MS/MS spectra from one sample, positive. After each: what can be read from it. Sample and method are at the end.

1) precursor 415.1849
112.074 = 5;
290.102 = 100 C15H16NO5+;
291.103 = 15;
294.131 = 10
Annotation: Ion formula probably C22H27N2O6+. A better scan would help confirm this. Observed at 4.5 min.

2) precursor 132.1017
69.070 = 11 C5H9+;
70.066 = 5;
71.071 = 4;
86.096 = 100 C5H12N+;
87.100 = 13
Annotation: [M+H]+ of C6H13NO2; a weak lead is Leucine, CC(C)CC(N)C(=O)O or something close to it. Observed at 0.4 min.
Candidates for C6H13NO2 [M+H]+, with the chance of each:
- Leucine, CC(C)CC(N)C(=O)O, p=0.55
- Isoleucine, CCC(C)C(N)C(=O)O, p=0.08
- not listed, p=0.37

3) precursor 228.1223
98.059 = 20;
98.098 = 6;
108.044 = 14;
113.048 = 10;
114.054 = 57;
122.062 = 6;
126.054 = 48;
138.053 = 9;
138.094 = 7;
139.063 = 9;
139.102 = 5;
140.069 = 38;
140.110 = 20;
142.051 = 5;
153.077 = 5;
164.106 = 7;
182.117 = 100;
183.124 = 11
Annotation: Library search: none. Formula: undetermined. Mass differences fit CH2O2 to 182.117. Low-mass fragments fit 164.106 C10H14NO+, 114.054 C5H8NO2+, 108.044 C6H6NO+. Observed at 3.5 min.

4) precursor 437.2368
87.045 = 7 C4H7O2+;
120.079 = 5;
155.073 = 7;
183.065 = 10 C9H11O4+;
193.086 = 10 C11H13O3+;
437.236 = 100 precursor
Annotation: [M+Na]+ of C18H38O10; best candidate, uncertain: Nonaethylene glycol, OCCOCCOCCOCCOCCOCCOCCOCCOCCO. Another ion of the same compound would help confirm this. Observed at 3.0 min.

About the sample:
Source: Homo sapiens
Mass spectrometer: impact
Study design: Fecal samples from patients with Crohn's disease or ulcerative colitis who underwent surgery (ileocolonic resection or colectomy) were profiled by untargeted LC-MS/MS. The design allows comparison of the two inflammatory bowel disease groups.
Material: feces
Treatment: surgery (ileocolonic resection or colectomy)
Clinical group: Crohn's disease
Study: SEED Grants - IBD Fecal
Repository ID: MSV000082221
